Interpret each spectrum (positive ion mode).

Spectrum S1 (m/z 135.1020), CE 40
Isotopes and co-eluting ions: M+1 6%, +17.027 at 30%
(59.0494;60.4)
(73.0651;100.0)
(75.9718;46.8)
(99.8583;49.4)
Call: Ion C6H15O3+, likely [M+H]+ of C6H14O3; structure open. Retention time: 387 s.
Peak formulas, by exact mass: 73.0651 = C4H9O+ (C2H6O2 lost); 59.0494 = C3H7O+ (C3H8O2 lost)
Ranked candidates for C6H14O3 [M+H]+: 1,2,6-Hexanetriol, OCCCCC(O)CO (0.37); Diglyme, COCCOCCOC (0.21); 2-(2-Ethoxyethoxy)ethanol, CCOCCOCCO (0.07); hexane-2,3,4-triol, CCC(O)C(O)C(C)O (0.03); none of these (0.32)

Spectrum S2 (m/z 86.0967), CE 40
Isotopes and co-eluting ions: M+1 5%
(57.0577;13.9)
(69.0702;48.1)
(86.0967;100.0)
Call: Ion formula probably C5H12N+. Retention time: 391 s.
Peak formulas, by exact mass: 86.0967 = C5H12N+ (precursor); 69.0702 = C5H9+ (NH3 lost)
Ranked candidates for C5H11N [M+H]+: Piperidine, C1CCNCC1 (0.20); pent-1-en-2-amine, C=C(N)CCC (0.04); none of these (0.76)

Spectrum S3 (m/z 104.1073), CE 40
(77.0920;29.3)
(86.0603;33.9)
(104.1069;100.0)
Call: Ion formula probably C5H14NO+. This scan alone may not settle the call. The spectrum may be mixed. Retention time: 391 s.

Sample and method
Instrument: Thermo Q Exactive HF-X Orbitrap
Method: positive ion data-dependent MS/MS
Run type: pooled QC
Sample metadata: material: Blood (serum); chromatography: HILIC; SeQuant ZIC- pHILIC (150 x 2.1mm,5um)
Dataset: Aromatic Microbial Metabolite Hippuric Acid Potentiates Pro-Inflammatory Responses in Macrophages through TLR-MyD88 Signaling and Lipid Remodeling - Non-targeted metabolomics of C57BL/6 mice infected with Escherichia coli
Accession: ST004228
